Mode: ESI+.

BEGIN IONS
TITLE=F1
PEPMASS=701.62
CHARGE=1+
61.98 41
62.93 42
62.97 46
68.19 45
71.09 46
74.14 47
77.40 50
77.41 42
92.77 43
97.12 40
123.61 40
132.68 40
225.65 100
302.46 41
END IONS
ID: Ion formula C42H82N2NaO4+; adduct and structure open. Another ion of the same compound would help confirm this. Observed at 23.5 min. Collision energy 30.

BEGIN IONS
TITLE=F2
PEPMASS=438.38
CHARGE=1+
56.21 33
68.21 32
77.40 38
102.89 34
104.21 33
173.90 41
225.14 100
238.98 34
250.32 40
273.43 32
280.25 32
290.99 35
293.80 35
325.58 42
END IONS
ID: Ion formula C23H52NO6+; adduct and structure open. A better scan would help confirm this. Observed at 23.5 min. Collision energy 30.

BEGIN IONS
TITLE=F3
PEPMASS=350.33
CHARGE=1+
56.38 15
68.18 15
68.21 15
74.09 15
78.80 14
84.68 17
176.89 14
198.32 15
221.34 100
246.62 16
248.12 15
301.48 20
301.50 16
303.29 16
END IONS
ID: Ion formula C19H44NO4+; adduct and structure open. A better scan would help confirm this. Observed at 23.5 min. Collision energy 30.

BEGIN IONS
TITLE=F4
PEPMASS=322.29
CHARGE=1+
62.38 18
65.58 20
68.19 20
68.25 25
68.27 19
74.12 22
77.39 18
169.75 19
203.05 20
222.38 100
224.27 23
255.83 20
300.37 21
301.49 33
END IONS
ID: Tentative composition C17H40NO4+. Another ion of the same compound would help confirm this. Observed at 23.5 min. Collision energy 30.

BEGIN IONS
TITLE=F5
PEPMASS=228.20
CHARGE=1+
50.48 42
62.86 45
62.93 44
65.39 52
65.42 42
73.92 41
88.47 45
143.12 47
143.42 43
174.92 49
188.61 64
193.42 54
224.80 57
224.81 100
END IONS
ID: Ion formula C13H26NO2+; adduct and structure open. A better scan would help confirm this. Observed at 23.5 min. Collision energy 30.

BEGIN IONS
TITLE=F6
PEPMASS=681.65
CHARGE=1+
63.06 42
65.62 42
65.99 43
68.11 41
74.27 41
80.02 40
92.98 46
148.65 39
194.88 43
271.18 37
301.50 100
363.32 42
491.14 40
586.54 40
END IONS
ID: Ion formula C42H85N2O4+; adduct and structure open. A better scan would help confirm this. Observed at 23.6 min. Collision energy 30.

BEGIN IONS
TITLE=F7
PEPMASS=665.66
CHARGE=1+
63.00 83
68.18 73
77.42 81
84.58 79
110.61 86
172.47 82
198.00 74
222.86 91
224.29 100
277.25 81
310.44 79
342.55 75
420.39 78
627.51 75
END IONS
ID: Tentative composition C42H85N2O3+. A better scan would help confirm this. Observed at 23.5 min. Collision energy 30.

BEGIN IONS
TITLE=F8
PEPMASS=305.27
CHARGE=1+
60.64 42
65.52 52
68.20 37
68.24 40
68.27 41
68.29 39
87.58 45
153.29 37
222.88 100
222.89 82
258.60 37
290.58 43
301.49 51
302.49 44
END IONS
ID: Ion formula C17H37O4+; adduct and structure open. A better scan would help confirm this. Observed at 23.5 min. Collision energy 30.

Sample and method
Acquired on: Thermo Q Exactive HF-X Orbitrap
Study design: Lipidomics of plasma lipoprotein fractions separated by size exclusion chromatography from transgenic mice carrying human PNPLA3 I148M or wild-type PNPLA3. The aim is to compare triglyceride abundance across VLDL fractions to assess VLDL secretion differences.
Sample: run type: pooled QC; method: reversed phase C30, polarity switching; material: Blood (plasma); sec fraction: QC Pool; chromatography: Reversed phase; Thermo Accucore C30 (150 x 2.1 mm, 2.6 µm)
Study: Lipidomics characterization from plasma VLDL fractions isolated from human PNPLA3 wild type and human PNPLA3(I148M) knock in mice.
